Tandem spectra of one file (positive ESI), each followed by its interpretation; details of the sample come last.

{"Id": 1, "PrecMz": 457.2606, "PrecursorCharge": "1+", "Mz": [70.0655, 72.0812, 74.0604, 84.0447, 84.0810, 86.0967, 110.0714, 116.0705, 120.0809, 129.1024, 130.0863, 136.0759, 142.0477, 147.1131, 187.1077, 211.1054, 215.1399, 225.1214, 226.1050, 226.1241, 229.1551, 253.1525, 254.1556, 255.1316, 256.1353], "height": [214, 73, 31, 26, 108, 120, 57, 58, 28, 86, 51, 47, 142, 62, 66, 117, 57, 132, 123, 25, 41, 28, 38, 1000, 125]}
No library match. No confident formula. Fragments with one fitting formula: 116.0705 C5H10NO2+, 86.0967 C5H12N+, 84.0810 C5H10N+, 72.0812 C4H10N+, 70.0655 C4H8N+. Possible markers: 70.0655 (proline immonium). It comes off at 44 s.

{"Id": 2, "PrecMz": 219.1338, "PrecursorCharge": "1+", "Mz": [60.0449, 69.0704, 70.0656, 72.0812, 74.0602, 84.0447, 84.0810, 86.0967, 87.0556, 88.0394, 90.0551, 100.0756, 110.0715, 114.0915, 116.0342, 120.0808, 124.0759, 127.0391, 132.1021, 133.1053, 145.0498, 146.0603, 156.0770, 159.1132, 172.0977, 172.1332, 173.1287, 174.0548, 174.1313, 184.0973, 190.0499, 194.9439, 201.1239, 202.0509, 202.1080, 219.1342], "height": [791, 58, 135, 453, 65, 41, 197, 508, 74, 42, 457, 46, 105, 61, 89, 124, 59, 198, 1000, 63, 50, 54, 45, 291, 66, 46, 285, 97, 42, 117, 41, 74, 59, 66, 175, 197], "ion": ["C2H6NO+", "C5H9+", "C4H8N+", "C4H10N+", "C3H8NO+", "C4H6NO+", "C5H10N+", "C5H12N+", "C3H7N2O+", "C3H6NO2+", "C3H8NO2+", "C5H10NO+", "", "C6H12NO+", "C4H6NO3+", "", "C7H10NO+ (C2H9NO3 lost)", "C6H7O3+ (C3H12N2O lost)", "C6H14NO2+ (C3H5NO2 lost)", "", "C6H9O4+ (C3H10N2 lost)", "", "", "C7H15N2O2+ (C2H4O2 lost)", "C8H14NO3+ (CH5NO lost)", "", "C8H17N2O2+ (CH2O2 lost)", "", "", "C9H14NO3+ (H2O + NH3 lost)", "", "", "C9H17N2O3+ (H2O lost)", "", "C9H16NO4+ (NH3 lost)", "C9H19N2O4+ (precursor)"]}
Tentatively Serylleucine, CC(C)CC(NC(=O)C(N)CO)C(=O)O or a related isomer (C9H18N2O4, [M+H]+). It comes off at 44 s.
Structure candidates for C9H18N2O4 [M+H]+, most likely first: Serylleucine, CC(C)CC(NC(=O)C(N)CO)C(=O)O 19%; Ser-Ile, CCC(C)C(NC(=O)C(N)CO)C(=O)O 19%; other 62%

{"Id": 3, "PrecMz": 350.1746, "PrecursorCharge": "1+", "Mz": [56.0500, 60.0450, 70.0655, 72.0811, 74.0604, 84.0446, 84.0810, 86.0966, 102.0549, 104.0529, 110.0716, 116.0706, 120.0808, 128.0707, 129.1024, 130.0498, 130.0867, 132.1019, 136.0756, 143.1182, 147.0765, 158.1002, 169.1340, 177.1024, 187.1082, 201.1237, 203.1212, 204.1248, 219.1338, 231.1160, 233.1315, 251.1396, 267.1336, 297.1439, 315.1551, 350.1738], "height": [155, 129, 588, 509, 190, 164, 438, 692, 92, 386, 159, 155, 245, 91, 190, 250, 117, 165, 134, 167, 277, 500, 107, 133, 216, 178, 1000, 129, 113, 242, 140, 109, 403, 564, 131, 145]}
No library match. Candidate ion formulas, none certain: C14H28N3O5S+ 0.12. Fragments with one fitting formula: 147.0765 C5H11N2O3+, 130.0867 C6H12NO2+, 130.0498 C5H8NO3+, 116.0706 C5H10NO2+, 102.0549 C4H8NO2+, 86.0966 C5H12N+, 84.0810 C5H10N+, 84.0446 C4H6NO+, 74.0604 C3H8NO+, 72.0811 C4H10N+, 70.0655 C4H8N+, 60.0450 C2H6NO+, 56.0500 C3H6N+. Possible markers: 86.0966 (leucine or isoleucine immonium), 84.0810 (lysine or pipecolate immonium), 84.0446 (glutamate or glutamine fragment). It comes off at 45 s.

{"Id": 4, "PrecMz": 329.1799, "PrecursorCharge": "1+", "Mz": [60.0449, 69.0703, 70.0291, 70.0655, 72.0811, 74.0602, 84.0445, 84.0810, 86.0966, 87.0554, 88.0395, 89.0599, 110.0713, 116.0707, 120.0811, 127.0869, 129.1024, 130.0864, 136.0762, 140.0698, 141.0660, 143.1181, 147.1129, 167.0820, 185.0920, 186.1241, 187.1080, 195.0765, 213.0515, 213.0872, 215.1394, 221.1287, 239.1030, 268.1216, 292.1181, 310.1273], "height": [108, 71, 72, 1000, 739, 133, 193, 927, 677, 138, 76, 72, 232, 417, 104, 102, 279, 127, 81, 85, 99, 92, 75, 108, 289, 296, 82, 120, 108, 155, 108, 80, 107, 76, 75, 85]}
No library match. No confident formula. Fragments with one fitting formula: 147.1129 C6H15N2O2+, 116.0707 C5H10NO2+, 89.0599 C4H9O2+, 88.0395 C3H6NO2+, 87.0554 C3H7N2O+, 86.0966 C5H12N+, 84.0810 C5H10N+, 84.0445 C4H6NO+, 74.0602 C3H8NO+, 72.0811 C4H10N+, 70.0655 C4H8N+, 70.0291 C3H4NO+, 69.0703 C5H9+, 60.0449 C2H6NO+. Possible markers: 86.0966 (leucine or isoleucine immonium), 84.0810 (lysine or pipecolate immonium), 84.0445 (glutamate or glutamine fragment). It comes off at 46 s.

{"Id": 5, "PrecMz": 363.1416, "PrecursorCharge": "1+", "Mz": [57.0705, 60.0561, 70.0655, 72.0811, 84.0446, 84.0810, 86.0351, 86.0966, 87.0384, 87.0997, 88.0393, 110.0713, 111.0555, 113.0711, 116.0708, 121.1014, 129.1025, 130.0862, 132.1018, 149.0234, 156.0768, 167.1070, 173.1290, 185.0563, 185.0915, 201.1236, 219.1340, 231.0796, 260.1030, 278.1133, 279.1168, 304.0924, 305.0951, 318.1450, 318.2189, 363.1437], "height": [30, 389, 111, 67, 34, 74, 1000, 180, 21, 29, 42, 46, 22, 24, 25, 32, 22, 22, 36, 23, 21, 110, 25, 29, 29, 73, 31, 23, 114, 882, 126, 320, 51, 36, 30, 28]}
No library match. No confident formula. Fragments with one fitting formula: 86.0966 C5H12N+, 84.0810 C5H10N+, 72.0811 C4H10N+, 70.0655 C4H8N+. Possible markers: 86.0966 (leucine or isoleucine immonium). It comes off at 46 s.

{"Id": 6, "PrecMz": 283.1253, "PrecursorCharge": "1+", "Mz": [60.0449, 70.0655, 72.0811, 73.0286, 74.0605, 84.0446, 84.0810, 86.0966, 89.0598, 105.0699, 110.0713, 116.0708, 120.0808, 129.1026, 130.0865, 132.1022, 133.0862, 134.0969, 136.0760, 137.0793, 152.0316, 154.0842, 156.0769, 169.0587, 170.0428, 197.1288, 203.0815, 221.0924, 239.1499, 241.1196, 243.1349, 248.1278, 249.0871, 266.1387, 267.0982, 283.1257], "height": [98, 265, 389, 84, 87, 241, 497, 508, 459, 273, 281, 89, 229, 130, 132, 224, 237, 285, 378, 283, 143, 124, 111, 479, 346, 213, 349, 186, 149, 173, 148, 121, 1000, 955, 292, 837], "ion": ["C2H6NO+", "C4H8N+", "C4H10N+", "C3H5O2+", "C3H8NO+", "C4H6NO+", "C5H10N+", "C5H12N+", "C4H9O2+", "C8H9+", "", "C5H10NO2+", "", "", "C6H12NO2+", "C6H14NO2+", "C6H13O3+", "C9H12N+", "C8H10NO+", "", "C5H7NNaO3+", "C6H13NNaO2+", "", "C5H10N2NaO3+", "C5H9NNaO4+", "C10H17N2O2+ (CH3NaO3 lost)", "", "", "", "C11H17N2O4+ (H3NaO lost)", "C11H19N2O4+ (HNaO lost)", "", "", "", "", "C11H20N2NaO5+ (precursor)"]}
Ion C11H20N2NaO5+, likely [M+Na]+ of C11H20N2O5; structure open. It comes off at 47 s.

{"Id": 7, "PrecMz": 379.1965, "PrecursorCharge": "1+", "Mz": [56.0501, 60.0448, 70.0655, 72.0812, 74.0605, 84.0447, 84.0810, 86.0967, 87.0556, 88.0396, 96.0446, 102.0551, 104.0531, 110.0715, 116.0709, 120.0809, 128.0712, 129.1023, 130.0867, 132.1023, 133.0605, 136.0760, 140.0707, 143.1179, 156.0770, 165.0662, 212.0925, 217.1194, 217.1374, 219.1502, 233.1286, 247.1448, 279.1332, 280.1263, 324.1559, 379.1927], "height": [136, 126, 957, 1000, 157, 236, 630, 882, 143, 81, 414, 81, 183, 306, 263, 922, 74, 282, 141, 79, 312, 257, 63, 85, 212, 78, 64, 276, 65, 481, 145, 208, 86, 242, 235, 409], "ion": ["C3H6N+", "C2H6NO+", "C4H8N+", "C4H10N+", "C3H8NO+", "C4H6NO+", "C5H10N+", "C5H12N+", "C3H7N2O+", "C3H6NO2+", "C5H6NO+", "C4H8NO2+", "", "C5H8N3+", "C5H10NO2+", "", "C6H10NO2+", "", "C6H12NO2+", "C6H14NO2+", "C4H9N2O3+", "C8H10NO+", "C7H10NO2+", "C7H15N2O+", "C6H10N3O2+", "C8H9N2O2+", "C10H14NO4+", "C9H17N2O4+", "", "C13H19N2O+", "C13H17N2O2+", "C14H19N2O2+", "C14H19N2O4+", "", "C15H22N3O5+ (C3H5N lost)", ""]}
Tentatively Val-Phe-Asn, CC(C)C(N)C(=O)NC(Cc1ccccc1)C(=O)NC(CC(N)=O)C(=O)O or a related isomer (C18H26N4O5, [M+H]+). It comes off at 51 s.
Structure candidates for C18H26N4O5 [M+H]+, most likely first: Val-Phe-Asn, CC(C)C(N)C(=O)NC(Cc1ccccc1)C(=O)NC(CC(N)=O)C(=O)O 41%; Phe-Val-Asn, CC(C)C(NC(=O)C(N)Cc1ccccc1)C(=O)NC(CC(N)=O)C(=O)O 11%; other 48%

{"Id": 8, "PrecMz": 270.1923, "PrecursorCharge": "1+", "Mz": [60.0562, 70.0655, 72.0812, 84.0810, 85.0649, 86.0966, 98.0601, 110.0715, 112.0870, 116.0709, 120.0807, 127.0391, 128.1072, 129.1021, 140.0709, 148.1122, 156.0771, 157.1091, 170.0448, 182.1653, 183.1494, 184.1528, 210.1600, 211.1444, 212.1479, 224.1283, 225.1715, 242.1989, 253.1661, 254.1700, 270.1925], "height": [35, 73, 44, 97, 35, 93, 47, 52, 19, 17, 40, 32, 19, 31, 76, 115, 28, 18, 30, 30, 216, 27, 24, 789, 97, 80, 17, 21, 139, 18, 1000], "ion": ["", "C4H8N+", "C4H10N+", "C5H10N+", "C5H9O+", "C5H12N+", "C5H8NO+", "C5H8N3+", "", "", "", "", "", "", "C7H10NO2+", "C10H14N+", "", "", "", "", "C10H19N2O+ (C2H5N3O lost)", "", "", "C11H19N2O2+ (CH5N3 lost)", "", "C10H16N4O2+•", "", "", "C12H21N4O2+ (NH3 lost)", "", "C12H24N5O2+ (precursor)"]}
Tentatively cyclo(L-Leu-Arg), CC(C)CC1NC(=O)C(CCCNC(=N)N)NC1=O or a related isomer (C12H23N5O2, [M+H]+). It comes off at 52 s.
Structure candidates for C12H23N5O2 [M+H]+, most likely first: cyclo(L-Leu-Arg), CC(C)CC1NC(=O)C(CCCNC(=N)N)NC1=O 36%; CCC(C)C1NC(=O)C(CCCNC(=N)N)NC1=O (in silico) 8%; other 56%

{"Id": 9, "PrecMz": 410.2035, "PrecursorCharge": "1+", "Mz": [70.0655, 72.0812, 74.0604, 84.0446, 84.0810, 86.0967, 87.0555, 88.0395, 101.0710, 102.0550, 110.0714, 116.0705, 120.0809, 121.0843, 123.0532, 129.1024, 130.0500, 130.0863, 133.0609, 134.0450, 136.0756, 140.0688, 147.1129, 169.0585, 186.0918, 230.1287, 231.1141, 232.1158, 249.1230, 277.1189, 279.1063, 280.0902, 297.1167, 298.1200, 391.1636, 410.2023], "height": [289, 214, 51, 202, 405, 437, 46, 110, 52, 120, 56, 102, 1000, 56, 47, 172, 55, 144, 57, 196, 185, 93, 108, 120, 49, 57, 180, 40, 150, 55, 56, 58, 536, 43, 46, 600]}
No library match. No confident formula. Mass differences fit C12H20O10 to 86.0967. Fragments with one fitting formula: 147.1129 C6H15N2O2+, 130.0500 C5H8NO3+, 116.0705 C5H10NO2+, 102.0550 C4H8NO2+, 101.0710 C4H9N2O+, 88.0395 C3H6NO2+, 86.0967 C5H12N+, 84.0810 C5H10N+, 84.0446 C4H6NO+, 74.0604 C3H8NO+, 72.0812 C4H10N+, 70.0655 C4H8N+. Possible markers: 86.0967 (leucine or isoleucine immonium), 84.0810 (lysine or pipecolate immonium), 84.0446 (glutamate or glutamine fragment). It comes off at 53 s.

{"Id": 10, "PrecMz": 383.1890, "PrecursorCharge": "1+", "Mz": [60.0449, 70.0655, 72.0812, 74.0604, 84.0446, 84.0810, 86.0967, 87.0554, 102.0551, 110.0714, 116.0707, 120.0808, 129.1024, 130.0499, 130.0866, 136.0757, 142.0475, 143.1185, 147.0766, 147.1135, 148.0603, 156.0773, 162.0909, 169.0587, 207.1131, 224.1013, 226.0803, 249.1593, 252.0950, 256.0928, 270.1061, 271.1082, 294.1338, 339.1636, 365.1732, 383.1904], "height": [37, 223, 206, 71, 170, 495, 245, 82, 91, 109, 83, 471, 121, 120, 105, 152, 140, 26, 84, 24, 92, 33, 36, 103, 425, 25, 76, 25, 93, 30, 991, 75, 84, 75, 32, 1000], "ion": ["", "C4H8N+", "C4H10N+", "C3H8NO+", "C4H6NO+", "C5H10N+", "C5H12N+", "C3H7N2O+", "C4H8NO2+", "C5H8N3+", "C5H10NO2+", "", "", "C5H8NO3+", "C6H12NO2+", "C8H10NO+", "C4H9NNaO3+", "", "C5H11N2O3+", "", "C5H10NO4+", "", "", "C5H10N2NaO3+", "C11H15N2O2+", "", "C7H13N3NaO4+", "", "C9H15N3NaO4+", "", "C9H17N3NaO5+", "", "", "C13H24N4NaO5+ (C2H4O lost)", "", "C15H28N4NaO6+ (precursor)"]}
Ion C15H28N4NaO6+, likely [M+Na]+ of C15H28N4O6; structure open. It comes off at 59 s.

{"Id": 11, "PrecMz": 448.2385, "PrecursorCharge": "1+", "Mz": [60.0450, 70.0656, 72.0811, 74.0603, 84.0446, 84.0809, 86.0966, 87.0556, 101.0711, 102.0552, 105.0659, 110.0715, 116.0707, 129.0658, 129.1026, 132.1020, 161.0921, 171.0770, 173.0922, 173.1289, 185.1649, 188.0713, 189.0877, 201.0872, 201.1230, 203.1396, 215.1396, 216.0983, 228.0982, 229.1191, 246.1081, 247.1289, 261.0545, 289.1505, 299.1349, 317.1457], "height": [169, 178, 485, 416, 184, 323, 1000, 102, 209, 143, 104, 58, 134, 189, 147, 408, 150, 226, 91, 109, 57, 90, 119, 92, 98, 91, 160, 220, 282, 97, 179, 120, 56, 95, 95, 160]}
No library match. No confident formula. Fragments with one fitting formula: 161.0921 C6H13N2O3+, 129.0658 C5H9N2O2+, 116.0707 C5H10NO2+, 102.0552 C4H8NO2+, 101.0711 C4H9N2O+, 87.0556 C3H7N2O+, 86.0966 C5H12N+, 84.0809 C5H10N+, 84.0446 C4H6NO+, 74.0603 C3H8NO+, 72.0811 C4H10N+, 70.0656 C4H8N+, 60.0450 C2H6NO+. Possible markers: 86.0966 (leucine or isoleucine immonium), 84.0809 (lysine or pipecolate immonium), 84.0446 (glutamate or glutamine fragment). It comes off at 67 s.

{"Id": 12, "PrecMz": 489.2697, "PrecursorCharge": "1+", "Mz": [70.0655, 72.0811, 74.0603, 84.0446, 84.0809, 86.0966, 87.0555, 90.0550, 101.0709, 102.0552, 110.0716, 116.0707, 119.0815, 129.1023, 132.1023, 141.0655, 143.1178, 147.0766, 155.0815, 159.0766, 171.1140, 173.1289, 185.1651, 187.0715, 200.1030, 201.0871, 201.1234, 215.1400, 216.0982, 218.1145, 229.1554, 230.1135, 241.0819, 244.0931, 272.1249, 330.1644], "height": [226, 439, 317, 260, 234, 1000, 146, 245, 296, 131, 110, 136, 152, 152, 124, 67, 294, 137, 61, 138, 194, 639, 162, 133, 145, 271, 366, 131, 66, 123, 105, 252, 114, 109, 107, 112], "ion": ["C4H8N+", "C4H10N+", "C3H8NO+", "C4H6NO+", "C5H10N+", "C5H12N+", "C3H7N2O+", "C3H8NO2+", "C4H9N2O+", "C4H8NO2+", "C5H8N3+", "C5H10NO2+", "C4H11N2O2+", "", "C6H14NO2+", "C6H9N2O2+", "C7H15N2O+", "C5H11N2O3+", "C7H11N2O2+", "C6H11N2O3+", "C8H15N2O2+", "C8H17N2O2+", "C10H21N2O+", "C7H11N2O4+", "C8H14N3O3+", "C8H13N2O4+", "C9H17N2O3+", "C10H19N2O3+", "C8H14N3O4+", "C8H16N3O4+", "C11H21N2O3+", "C9H16N3O4+", "", "C9H14N3O5+", "C11H18N3O5+", ""]}
Ion formula probably C20H37N6O8+. A better scan would help confirm this. It comes off at 68 s.

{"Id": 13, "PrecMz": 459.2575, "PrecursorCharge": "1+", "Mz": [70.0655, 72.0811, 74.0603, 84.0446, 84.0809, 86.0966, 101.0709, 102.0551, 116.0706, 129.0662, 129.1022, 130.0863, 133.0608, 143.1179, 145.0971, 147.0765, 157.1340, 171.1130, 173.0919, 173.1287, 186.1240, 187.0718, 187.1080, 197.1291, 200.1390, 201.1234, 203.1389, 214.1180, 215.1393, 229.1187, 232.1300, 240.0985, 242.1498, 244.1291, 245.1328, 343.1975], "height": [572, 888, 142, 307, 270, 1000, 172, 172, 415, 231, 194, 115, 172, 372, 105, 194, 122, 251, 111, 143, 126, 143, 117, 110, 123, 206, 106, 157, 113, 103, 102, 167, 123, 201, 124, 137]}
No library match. No confident formula. Fragments with one fitting formula: 173.0919 C7H13N2O3+, 157.1340 C8H17N2O+, 147.0765 C5H11N2O3+, 145.0971 C6H13N2O2+, 116.0706 C5H10NO2+, 102.0551 C4H8NO2+, 101.0709 C4H9N2O+, 86.0966 C5H12N+, 84.0809 C5H10N+, 84.0446 C4H6NO+, 74.0603 C3H8NO+, 72.0811 C4H10N+, 70.0655 C4H8N+. Possible markers: 86.0966 (leucine or isoleucine immonium), 84.0809 (lysine or pipecolate immonium), 84.0446 (glutamate or glutamine fragment). It comes off at 72 s.

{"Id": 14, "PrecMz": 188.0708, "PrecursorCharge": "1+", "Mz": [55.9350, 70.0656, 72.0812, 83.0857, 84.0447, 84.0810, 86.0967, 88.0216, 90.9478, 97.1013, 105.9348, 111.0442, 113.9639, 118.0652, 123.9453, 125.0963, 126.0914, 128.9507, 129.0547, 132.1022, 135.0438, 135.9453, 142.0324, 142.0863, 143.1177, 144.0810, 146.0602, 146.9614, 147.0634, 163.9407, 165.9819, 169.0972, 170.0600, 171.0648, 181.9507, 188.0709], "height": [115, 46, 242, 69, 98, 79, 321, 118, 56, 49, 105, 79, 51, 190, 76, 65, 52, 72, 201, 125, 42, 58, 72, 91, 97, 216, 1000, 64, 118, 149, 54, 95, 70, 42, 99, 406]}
Ion formula C11H10NO2+; adduct and structure open. It comes off at 73 s.

{"Id": 15, "PrecMz": 468.2066, "PrecursorCharge": "1+", "Mz": [56.0502, 60.0450, 70.0292, 70.0656, 72.0813, 74.0604, 84.0447, 84.0810, 86.0968, 87.0555, 110.0715, 116.0707, 120.0809, 129.1026, 130.0655, 130.0863, 136.0752, 143.0820, 161.0924, 166.0866, 171.0770, 175.0865, 182.0816, 189.0874, 200.0712, 202.0827, 221.0927, 234.1238, 235.1086, 246.0763, 249.1599, 263.1028, 279.1348, 280.1294, 286.1034, 304.1158], "height": [56, 132, 113, 272, 282, 426, 112, 268, 181, 1000, 131, 170, 465, 59, 49, 67, 229, 111, 177, 148, 171, 56, 55, 151, 173, 58, 115, 43, 63, 171, 47, 213, 69, 328, 115, 54], "ion": ["C3H6N+", "C2H6NO+", "C3H4NO+", "C4H8N+", "C4H10N+", "C3H8NO+", "C4H6NO+", "C5H10N+", "C5H12N+", "C3H7N2O+", "C5H8N3+", "C5H10NO2+", "", "", "C9H8N+", "C6H12NO2+", "C8H10NO+", "C6H11N2O2+", "C6H13N2O3+", "C9H12NO2+", "C7H11N2O3+", "C10H11N2O+", "C9H12NO3+", "C7H13N2O4+", "C12H10NO2+", "C7H12N3O4+", "C11H13N2O3+", "C12H16N3O2+", "C12H15N2O3+", "", "C14H21N2O2+", "C13H15N2O4+", "C14H19N2O4+", "C13H18N3O4+", "C11H16N3O6+", ""]}
Ion formula probably C20H30N5O8+. It comes off at 73 s.

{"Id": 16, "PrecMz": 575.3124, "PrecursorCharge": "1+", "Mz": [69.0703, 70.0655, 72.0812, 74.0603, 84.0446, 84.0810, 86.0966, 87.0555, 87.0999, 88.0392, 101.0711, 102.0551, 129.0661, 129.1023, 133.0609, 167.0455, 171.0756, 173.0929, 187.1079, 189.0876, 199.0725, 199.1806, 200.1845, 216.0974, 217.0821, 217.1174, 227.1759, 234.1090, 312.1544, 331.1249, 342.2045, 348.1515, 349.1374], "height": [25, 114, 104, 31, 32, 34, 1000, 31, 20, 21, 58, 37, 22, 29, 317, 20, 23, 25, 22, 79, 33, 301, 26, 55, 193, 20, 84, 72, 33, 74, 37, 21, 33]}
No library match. No confident formula. Fragments with one fitting formula: 101.0711 C4H9N2O+, 86.0966 C5H12N+, 72.0812 C4H10N+, 70.0655 C4H8N+. Possible markers: 86.0966 (leucine or isoleucine immonium). It comes off at 73 s.

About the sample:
Organism or sample type: Mus musculus
Instrument: QExactive
Sample metadata: time: 2 weeks; strain: DBA/2J; material: feces
Title: Mouse Paroxetine administration
Tags: fecal metabolome, paroxetine, mouse
Repository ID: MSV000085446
